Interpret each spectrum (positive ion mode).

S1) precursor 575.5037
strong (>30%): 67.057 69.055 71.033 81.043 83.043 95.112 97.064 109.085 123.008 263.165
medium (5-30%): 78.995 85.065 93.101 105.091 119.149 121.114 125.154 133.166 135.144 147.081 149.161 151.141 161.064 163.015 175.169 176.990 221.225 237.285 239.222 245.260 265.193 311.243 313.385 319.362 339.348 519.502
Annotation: The ion is C37H67O4+. A better scan would help confirm this. Retention 28.9 min.

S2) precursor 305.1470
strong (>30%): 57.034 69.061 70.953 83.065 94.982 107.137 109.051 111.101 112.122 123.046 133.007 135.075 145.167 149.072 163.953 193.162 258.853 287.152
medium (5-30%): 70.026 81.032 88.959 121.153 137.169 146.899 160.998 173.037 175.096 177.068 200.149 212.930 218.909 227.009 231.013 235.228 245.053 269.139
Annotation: Tentative composition C14H22N2NaO4+. Another ion of the same compound would help confirm this. Some main peaks are unassigned, so the spectrum may be mixed. Retention 28.9 min.

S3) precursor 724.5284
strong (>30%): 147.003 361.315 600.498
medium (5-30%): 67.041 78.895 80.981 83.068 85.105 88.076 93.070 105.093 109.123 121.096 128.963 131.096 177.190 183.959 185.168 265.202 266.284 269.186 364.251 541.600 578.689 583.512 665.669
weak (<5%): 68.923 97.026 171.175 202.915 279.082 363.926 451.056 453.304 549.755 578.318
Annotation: Tentative composition C41H75NO7P+. A better scan would help confirm this. Retention 28.9 min.

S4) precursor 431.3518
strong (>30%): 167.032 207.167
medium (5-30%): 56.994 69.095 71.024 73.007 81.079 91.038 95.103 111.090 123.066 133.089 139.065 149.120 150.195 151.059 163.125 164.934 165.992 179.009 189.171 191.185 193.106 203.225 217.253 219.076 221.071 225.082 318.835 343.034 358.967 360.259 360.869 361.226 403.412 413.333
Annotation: Tentative composition C28H47O3+. A better scan would help confirm this. Some main peaks are unassigned, so the spectrum may be mixed. Retention 28.9 min.

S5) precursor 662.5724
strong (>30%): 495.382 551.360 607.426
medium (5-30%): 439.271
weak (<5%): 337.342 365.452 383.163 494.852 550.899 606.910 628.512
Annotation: Tentative composition C41H76NO5+. A better scan would help confirm this. Some main peaks are unassigned, so the spectrum may be mixed. Retention 28.9 min.

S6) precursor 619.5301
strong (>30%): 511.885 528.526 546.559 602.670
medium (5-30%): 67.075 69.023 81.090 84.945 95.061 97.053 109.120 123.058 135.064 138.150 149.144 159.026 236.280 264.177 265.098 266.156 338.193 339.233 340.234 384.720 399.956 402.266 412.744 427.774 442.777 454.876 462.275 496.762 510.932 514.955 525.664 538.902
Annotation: Tentative composition C39H71O5+. Another ion of the same compound would help confirm this. Some main peaks are unassigned, so the spectrum may be mixed. Retention 28.9 min.

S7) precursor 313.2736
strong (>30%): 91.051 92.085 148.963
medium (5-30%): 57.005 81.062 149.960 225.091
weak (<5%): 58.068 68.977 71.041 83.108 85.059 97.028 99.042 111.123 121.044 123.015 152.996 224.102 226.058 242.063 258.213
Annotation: Tentative composition C19H37O3+. A better scan would help confirm this. Some main peaks are unassigned, so the spectrum may be mixed. Retention 28.9 min.

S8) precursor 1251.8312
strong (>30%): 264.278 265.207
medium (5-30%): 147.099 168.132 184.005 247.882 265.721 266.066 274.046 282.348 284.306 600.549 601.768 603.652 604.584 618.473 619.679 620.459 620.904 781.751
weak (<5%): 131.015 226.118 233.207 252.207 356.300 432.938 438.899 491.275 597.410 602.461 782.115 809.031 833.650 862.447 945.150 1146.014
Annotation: Tentative composition C64H119N2O21+. A better scan would help confirm this. Some main peaks are unassigned, so the spectrum may be mixed. Retention 28.9 min.

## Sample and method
Sample origin: Homo sapiens
Mass spectrometer: Orbitrap Eclipse
Study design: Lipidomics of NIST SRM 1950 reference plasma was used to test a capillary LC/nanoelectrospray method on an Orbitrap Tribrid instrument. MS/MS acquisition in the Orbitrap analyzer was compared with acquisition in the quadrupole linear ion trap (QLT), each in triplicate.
Preparation in this study: NIST SRM 1950 plasma lipid extract, capillary nanoLC, nanoelectrospray, Orbitrap Eclipse; data-dependent MS/MS acquired in Orbitrap or linear ion trap.
Method: MS/MS in quadrupole linear ion trap
Material: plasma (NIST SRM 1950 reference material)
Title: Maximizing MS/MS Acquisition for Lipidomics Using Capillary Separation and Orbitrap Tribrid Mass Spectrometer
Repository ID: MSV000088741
